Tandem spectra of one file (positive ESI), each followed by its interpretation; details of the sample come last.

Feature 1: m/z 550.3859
**++++ (> 60 %)** 184.074
**++ (5–25 %)** 258.106, 185.075, 125.001, 104.109, 86.096 [C5H12N+]
**+ (≤ 5 %)** 550.394, 367.323, 88.033
Best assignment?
Likely the lipid LPC 20:1 (C28H56NO7P, [M+H]+). Another ion of the same compound would help confirm this. RT 449 s.

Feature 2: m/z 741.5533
**++++ (> 60 %)** 381.288 [C18H42N2O4P+], 380.283, 379.282
**+++ (25–60 %)** 413.220 [C20H34N2O5P+], 265.255
**++ (5–25 %)** 604.540 [C35H75NO4P+], 603.556, 603.520, 439.327, 415.218, 414.222, 387.187, 385.265, 382.287, 340.290, 339.291, 247.239, 184.072
Identity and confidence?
Best ion formula, uncertain: C41H78N2O7P+. Another ion of the same compound would help confirm this. RT 501 s.

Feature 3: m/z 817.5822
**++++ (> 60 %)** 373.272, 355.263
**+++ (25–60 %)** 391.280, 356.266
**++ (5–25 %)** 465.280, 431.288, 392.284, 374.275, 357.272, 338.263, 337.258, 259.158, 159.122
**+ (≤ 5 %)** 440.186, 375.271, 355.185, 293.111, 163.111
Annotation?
Best ion formula, uncertain: C48H81O10+. A better scan would help confirm this. RT 311 s.

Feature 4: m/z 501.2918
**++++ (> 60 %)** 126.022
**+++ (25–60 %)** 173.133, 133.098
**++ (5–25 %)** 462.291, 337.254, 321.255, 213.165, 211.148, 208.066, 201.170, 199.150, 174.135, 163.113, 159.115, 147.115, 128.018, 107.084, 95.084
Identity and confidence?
Low-mass fragments fit 173.133 C13H17+. Formula: undetermined. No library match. RT 268 s.

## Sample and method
Sample origin: Mus musculus
Acquired on: maXis
Study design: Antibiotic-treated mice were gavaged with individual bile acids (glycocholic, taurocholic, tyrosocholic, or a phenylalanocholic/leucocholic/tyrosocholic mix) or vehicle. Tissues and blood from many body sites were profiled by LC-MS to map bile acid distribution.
Sample: method: C18 reverse phase, ESI positive, maXis Impact HD; background: antibiotic treated (ampicillin, vancomycin, neomycin, metronidazole); material: gall bladder; health: healthy; treatment: gavage of Tyrosocholic acid; extract: methanol-water (7:3)
Data set: Antibiotic Mice All Tissue
Tags: Antibiotics, Bile Acids, Mice tissue
Accession: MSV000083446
